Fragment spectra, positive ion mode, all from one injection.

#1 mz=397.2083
229.1532   1.00 <C11H21N2O3+>, 183.1491   0.61 <C10H19N2O+>, 169.0608   0.44 <C7H9N2O3+>, 127.0928   0.29, 113.0740   0.21, 279.1476   0.20, 141.0688   0.19 <C11H9+>, 203.0700   0.18 <C12H11O3+>, 221.1020   0.18, 183.0757   0.18 <C8H11N2O3+>, 395.2048   0.18, 129.1017   0.18 <C6H13N2O+>, 333.9602   0.18, 211.1432   0.17 <C11H19N2O2+>, 173.0933   0.17 <C7H13N2O3+>, 98.0236   0.15 <C4H4NO2+>, 341.2376   0.15, 209.1712   0.14, 114.0896   0.14, 235.1134   0.14, 165.0038   0.13, 171.0804   0.13 <C12H11O+>
-> C18H29N4O6+; most likely C18H28N4O6 as [M+H]+. No structure assigned. Likely class: Polypeptides. This scan alone may not settle the call. Confidence 0.88. It comes off at 167 s.
Candidates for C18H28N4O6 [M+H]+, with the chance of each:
  CCC(C)C(NC(=O)C1CCCN1C(=O)CNC(=O)C1CCC(=O)N1)C(=O)O (in silico), p=0.10
  CC(C)CC(NC(=O)C1CCCN1C(=O)CNC(=O)C1CCC(=O)N1)C(=O)O (in silico), p=0.05
  none of these, p=0.85

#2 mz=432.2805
133.0863   1.00 <C6H13O3+>, 415.2578   0.29, 177.1109   0.27 <C8H17O4+>, 134.0957   0.11, 174.1461   0.10, 189.0479   0.09, 371.2218   0.09, 239.1545   0.09, 232.9308   0.08, 245.1301   0.08, 201.0423   0.07, 201.1292   0.07, 188.0755   0.07, 285.1125   0.07, 216.1250   0.06, 131.0027   0.06, 221.1416   0.06, 119.8777   0.06, 186.1426   0.06, 258.1352   0.05, 169.1085   0.05, 216.0286   0.05
-> Tentative composition C18H42NO10+. The call may need more than this one scan. Confidence 0.63. It comes off at 173 s.
Candidates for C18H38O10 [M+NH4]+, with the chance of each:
  Nonaethylene glycol, OCCOCCOCCOCCOCCOCCOCCOCCOCCO, p=0.41
  none of these, p=0.59

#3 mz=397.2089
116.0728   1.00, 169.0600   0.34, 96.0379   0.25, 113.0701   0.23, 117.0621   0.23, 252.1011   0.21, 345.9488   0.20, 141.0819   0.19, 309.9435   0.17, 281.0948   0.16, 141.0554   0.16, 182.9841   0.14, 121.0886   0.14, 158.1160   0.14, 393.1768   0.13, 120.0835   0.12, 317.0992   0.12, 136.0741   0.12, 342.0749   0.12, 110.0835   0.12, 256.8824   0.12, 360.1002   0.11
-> Tentative composition C18H29N4O6+. This scan alone may not settle the call. Much of the strong signal is not assigned to this ion. It comes off at 177 s.

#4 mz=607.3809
197.1302   1.00, 296.1971   0.94 <C15H26N3O3+>, 213.1245   0.90 <C10H17N2O3+>, 395.2691   0.36 <C25H35N2O2+>, 169.1347   0.35 <C9H17N2O+>, 297.1980   0.24, 198.1428   0.16, 214.1240   0.14 <C14H16NO+>, 396.2698   0.11, 393.2486   0.09, 169.1900   0.08, 367.2702   0.08, 217.0943   0.08, 296.1357   0.07 <C12H18N5O4+>, 360.0899   0.07, 171.1531   0.06, 282.8976   0.06, 567.3677   0.06, 203.0649   0.06, 449.6586   0.06, 283.0828   0.06, 408.7072   0.06
-> Ion formula C30H51N6O7+; adduct and structure open. Likely class: Polypeptides. Confidence 1.00. It comes off at 178 s.

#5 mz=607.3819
213.1240   1.00 <C10H17N2O3+>, 197.1292   0.95 <C10H17N2O2+>, 296.1967   0.72 <C15H26N3O3+>, 169.1336   0.27 <C9H17N2O+>, 214.1256   0.21, 116.0726   0.20, 395.2586   0.20, 197.1047   0.10, 198.1293   0.09, 312.2039   0.09, 297.1996   0.09, 431.0520   0.07, 197.1885   0.06, 170.1250   0.05, 110.0733   0.05, 145.0458   0.05, 298.2110   0.05 <C15H28N3O3+>, 485.2791   0.05, 487.2924   0.04 <C26H39N4O5+>, 243.1397   0.04, 268.1956   0.04 <C9H26N5O4+>, 307.1010   0.04
-> Tentatively CC(C)C(NC(=O)C1CCCN1)C(=O)NC(C(=O)NC(C(=O)N1CCCC1C(=O)N1CCCC1C(=O)O)C(C)C)C(C)C or a related isomer (C30H50N6O7, [M+H]+). Likely class: Polypeptides. Confidence 0.60. It comes off at 179 s.
Candidates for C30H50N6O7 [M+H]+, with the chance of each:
  CC(C)C(NC(=O)C1CCCN1)C(=O)NC(C(=O)NC(C(=O)N1CCCC1C(=O)N1CCCC1C(=O)O)C(C)C)C(C)C, p=0.60
  CC(C)C(N)C(=O)N1CCCC1C(=O)NC(C(=O)NC(C(=O)N1CCCC1C(=O)N1CCCC1C(=O)O)C(C)C)C(C)C (in silico), p=0.04
  none of these, p=0.36

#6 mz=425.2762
169.1358   1.00, 211.1443   0.88 <C11H19N2O2+>, 183.1511   0.62, 215.1378   0.37 <C10H19N2O3+>, 312.1917   0.21 <C15H26N3O4+>, 197.1332   0.17 <C15H17+>, 310.2163   0.17, 97.9956   0.12, 123.0795   0.12 <C8H11O+>, 166.0598   0.12 <C7H8N3O2+>, 212.1425   0.11 <C15H18N+>, 126.0543   0.11 <C6H8NO2+>, 169.1151   0.09, 314.2281   0.09, 184.1512   0.08, 382.1887   0.08, 169.0998   0.08 <C13H13+>, 234.1155   0.08, 241.0201   0.08, 144.0850   0.08, 236.1379   0.08 <C12H18N3O2+>, 207.0620   0.08
-> C21H37N4O5+; most likely C21H36N4O5 as [M+H]+. No structure assigned. Confidence 0.92. It comes off at 183 s.
Candidates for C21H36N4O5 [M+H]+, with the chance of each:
  CC(C)CC(N)C(=O)N1CCCC1C(=O)NC(C(=O)N1CCCC1C(=O)O)C(C)C (in silico), p=0.14
  CCC(C)C(N)C(=O)N1CCCC1C(=O)NC(C(=O)N1CCCC1C(=O)O)C(C)C (in silico), p=0.04
  none of these, p=0.82

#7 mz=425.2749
183.1506   1.00 <C10H19N2O+>, 211.1430   0.86 <C11H19N2O2+>, 169.1352   0.78, 197.1274   0.52 <C10H17N2O2+>, 98.0623   0.37, 215.1438   0.28 <C15H19O+>, 120.0809   0.20 <C8H10N+>, 327.0103   0.20, 97.9963   0.18, 219.1230   0.16, 211.2677   0.15, 268.9765   0.15, 296.1384   0.15, 102.0939   0.15, 360.0955   0.15, 317.0496   0.14, 166.1452   0.14, 146.0528   0.13, 278.1842   0.13 <C15H24N3O2+>, 198.1309   0.13, 167.0897   0.13, 313.2042   0.12 <C18H25N4O+>
-> Tentative composition C21H37N4O5+. Confidence 0.56. It comes off at 183 s.

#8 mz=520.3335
133.0878   1.00, 177.1091   0.40, 503.3025   0.30 <C22H47O12+>, 221.1377   0.20 <C10H21O5+>, 459.2756   0.14 <C20H43O11+>, 504.3076   0.12, 134.0917   0.11, 178.1194   0.08, 241.0351   0.08, 131.0752   0.08, 289.0825   0.08, 111.0695   0.07, 213.1194   0.07, 460.2884   0.07, 132.0844   0.07, 265.1552   0.07, 486.3639   0.06, 456.1900   0.05, 399.6628   0.05, 195.1178   0.05 <C15H15+>, 175.0871   0.05, 309.1975   0.05
-> Tentative composition C22H50NO12+. Likely class: Organooxygen compounds. Confidence 0.74. It comes off at 185 s.

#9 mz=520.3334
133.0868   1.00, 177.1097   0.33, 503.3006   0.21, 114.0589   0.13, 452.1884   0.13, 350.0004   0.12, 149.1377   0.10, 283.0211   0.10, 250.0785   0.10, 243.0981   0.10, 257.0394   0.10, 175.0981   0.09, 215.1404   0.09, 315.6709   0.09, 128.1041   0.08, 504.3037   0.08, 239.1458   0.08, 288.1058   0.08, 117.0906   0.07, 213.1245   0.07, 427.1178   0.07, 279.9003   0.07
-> [M+NH4]+ of C22H46O12, probably undecaethylene glycol, OCCOCCOCCOCCOCCOCCOCCOCCOCCOCCOCCO. It comes off at 186 s.

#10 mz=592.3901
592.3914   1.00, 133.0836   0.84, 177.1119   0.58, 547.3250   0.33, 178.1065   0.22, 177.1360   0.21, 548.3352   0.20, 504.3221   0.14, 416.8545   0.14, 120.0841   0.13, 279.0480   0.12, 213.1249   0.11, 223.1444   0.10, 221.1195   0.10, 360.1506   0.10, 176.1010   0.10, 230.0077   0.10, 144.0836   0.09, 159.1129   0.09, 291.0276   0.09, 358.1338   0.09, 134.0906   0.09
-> No confident formula. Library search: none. It comes off at 190 s.

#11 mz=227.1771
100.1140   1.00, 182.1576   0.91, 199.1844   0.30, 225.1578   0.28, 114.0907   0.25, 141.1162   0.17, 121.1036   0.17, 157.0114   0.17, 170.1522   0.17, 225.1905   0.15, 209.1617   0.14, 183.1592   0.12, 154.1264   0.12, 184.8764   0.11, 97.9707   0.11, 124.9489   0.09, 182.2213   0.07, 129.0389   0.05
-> Ion formula C12H23N2O2+; adduct and structure open. This scan alone may not settle the call. Much of the strong signal is not assigned to this ion. It comes off at 193 s.

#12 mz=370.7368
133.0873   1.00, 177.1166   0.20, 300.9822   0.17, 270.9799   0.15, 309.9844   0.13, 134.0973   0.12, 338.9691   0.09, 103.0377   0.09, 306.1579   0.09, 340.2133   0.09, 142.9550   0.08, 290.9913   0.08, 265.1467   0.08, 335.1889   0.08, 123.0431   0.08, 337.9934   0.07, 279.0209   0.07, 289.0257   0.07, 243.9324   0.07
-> Low-mass fragments fit 134.0973 C9H12N+, 103.0377 C4H7O3+. No confident formula. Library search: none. It comes off at 205 s.

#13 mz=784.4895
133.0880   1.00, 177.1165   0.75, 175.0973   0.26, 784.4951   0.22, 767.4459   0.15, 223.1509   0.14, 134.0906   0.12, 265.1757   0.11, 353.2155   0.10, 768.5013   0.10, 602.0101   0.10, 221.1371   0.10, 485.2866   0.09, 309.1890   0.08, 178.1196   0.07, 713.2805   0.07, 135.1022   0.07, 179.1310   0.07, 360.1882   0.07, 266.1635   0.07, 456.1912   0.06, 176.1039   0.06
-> Tentative composition C34H74NO18+. It comes off at 209 s.

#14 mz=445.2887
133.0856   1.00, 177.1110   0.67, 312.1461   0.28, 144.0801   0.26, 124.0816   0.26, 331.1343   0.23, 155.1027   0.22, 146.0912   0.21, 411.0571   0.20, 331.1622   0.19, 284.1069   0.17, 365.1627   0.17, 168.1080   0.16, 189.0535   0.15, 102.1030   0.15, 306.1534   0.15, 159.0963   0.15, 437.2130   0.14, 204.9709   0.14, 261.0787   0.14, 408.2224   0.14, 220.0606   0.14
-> Low-mass fragments fit 146.0912 C5H12N3O2+, 102.1030 C4H12N3+. No confident formula. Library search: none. It comes off at 216 s.

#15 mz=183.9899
165.9774   1.00 <C7H4NS2+>, 122.0079   0.35, 130.0404   0.22, 108.0058   0.18, 102.0406   0.11, 138.9682   0.11, 166.9867   0.10, 135.0133   0.08, 171.1019   0.06, 167.9846   0.05, 116.9736   0.05, 132.9953   0.04, 131.0439   0.04, 124.0061   0.03, 147.0767   0.03, 125.0948   0.03, 136.9493   0.03
-> C7H6NOS2+; most likely C7H5NOS2 as [M+H]+. No structure assigned. This scan alone may not settle the call. Confidence 0.86. It comes off at 235 s.
Candidates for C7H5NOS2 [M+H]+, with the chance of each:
  2-hydroxysulfanyl-1,3-benzothiazole, OSc1nc2ccccc2s1, p=0.47
  none of these, p=0.53

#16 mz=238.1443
178.1237   1.00 <C11H16NO+>, 136.1138   0.23, 238.1446   0.13 <precursor>, 150.1259   0.09, 109.0659   0.08 <C7H9O+>, 148.0764   0.08 <C9H10NO+>, 137.1149   0.08, 179.1266   0.08, 137.0961   0.05 <C9H13O+>, 149.0823   0.04, 108.0811   0.04, 107.0757   0.04, 150.0891   0.04, 109.0896   0.03, 120.0738   0.03, 135.1025   0.03, 162.0909   0.02, 138.0812   0.02
-> C13H20NO3+; most likely C13H19NO3 as [M+H]+. No structure assigned. Confidence 0.84. It comes off at 278 s.

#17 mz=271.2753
240.2330   1.00 <C15H30NO+>, 254.2469   0.17 <C16H32NO+>, 241.2341   0.16, 97.1030   0.09, 129.0706   0.08, 129.0427   0.06, 128.0691   0.05, 175.1259   0.05, 95.0864   0.05 <C7H11+>, 173.1359   0.05, 271.2775   0.04, 127.1174   0.03, 109.0288   0.03, 192.9455   0.03, 183.1771   0.02
-> Tentatively putrescine-C12:0, CCCCCCCCCCCC(=O)NCCCCN or a related isomer (C16H34N2O, [M+H]+). This scan alone may not settle the call. Confidence 0.58. It comes off at 292 s.

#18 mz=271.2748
240.2329   1.00 <C15H30NO+>, 241.2351   0.25, 254.2498   0.16 <C16H32NO+>, 109.1041   0.15, 242.2401   0.09, 128.0573   0.09, 129.0693   0.08, 204.9135   0.07, 212.0334   0.06, 176.0724   0.06, 197.2091   0.06, 183.1738   0.06 <C12H23O+>, 240.1884   0.05, 95.0898   0.05, 250.9262   0.05, 242.1667   0.04, 207.0295   0.04, 230.2486   0.03, 183.1553   0.03, 201.1531   0.02, 246.8484   0.02
-> Tentatively putrescine-C12:0, CCCCCCCCCCCC(=O)NCCCCN or a related isomer (C16H34N2O, [M+H]+). This scan alone may not settle the call. Confidence 0.58. It comes off at 294 s.

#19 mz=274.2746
274.2741   1.00 <precursor>, 256.2621   0.18 <C16H34NO+>, 106.0860   0.10 <C4H12NO2+>, 257.2725   0.07, 230.2532   0.07, 100.0592   0.03, 230.2162   0.02, 128.0622   0.02, 105.0682   0.02, 121.1033   0.02, 137.0098   0.02, 212.8729   0.02, 212.1658   0.02, 218.8120   0.02, 171.0811   0.02, 172.0238   0.01, 141.0710   0.01, 191.1574   0.01, 199.1445   0.01, 258.2737   0.01, 259.1788   0.01, 260.9553   0.01
-> C16H36NO2+; most likely C16H35NO2 as [M+H]+. No structure assigned. Confidence 0.73. It comes off at 295 s.

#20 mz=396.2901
297.1865   1.00 <C20H25O2+>, 298.1914   0.15, 135.0820   0.12, 299.1823   0.05, 198.1023   0.03, 101.0676   0.02
-> Tentative composition C26H38NO2+. Confidence 0.79. It comes off at 296 s.

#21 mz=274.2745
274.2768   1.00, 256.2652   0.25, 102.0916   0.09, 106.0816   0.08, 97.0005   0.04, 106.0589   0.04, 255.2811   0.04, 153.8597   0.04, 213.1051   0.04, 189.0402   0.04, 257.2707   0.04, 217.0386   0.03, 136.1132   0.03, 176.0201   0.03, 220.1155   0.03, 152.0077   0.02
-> Precursor loses H2O to 256.2652. No confident formula. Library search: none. It comes off at 297 s.

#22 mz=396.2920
241.1227   1.00 <C16H17O2+>, 297.1844   0.55 <C20H25O2+>, 242.1294   0.21, 223.1157   0.15, 199.0750   0.13 <C13H11O2+>, 147.0777   0.12, 100.1141   0.12, 279.1789   0.08, 331.2186   0.07, 239.0997   0.07, 221.1846   0.07, 298.1913   0.06, 227.1474   0.06, 262.0053   0.06, 225.0958   0.06, 242.1625   0.06, 297.2888   0.06, 380.1075   0.06, 191.1482   0.06, 165.1292   0.05, 233.0188   0.05, 165.0933   0.05
-> Ion formula C26H38NO2+; adduct and structure open. This scan alone may not settle the call. Confidence 0.91. It comes off at 305 s.

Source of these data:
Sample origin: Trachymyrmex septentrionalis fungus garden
MS platform: maXis
Preparation in this study: Fungus gardens extracted with dichloromethane:methanol 2:1; UltiMate 3000 UPLC, Kinetex C18 1.7 um 50x2.1 mm column, maXis Q-TOF, ESI positive.
Latitude and longitude as deposited: 34.68 N, 78.60 W
Material: fungus garden
Extract: dichloromethane-methanol 2:1
Method: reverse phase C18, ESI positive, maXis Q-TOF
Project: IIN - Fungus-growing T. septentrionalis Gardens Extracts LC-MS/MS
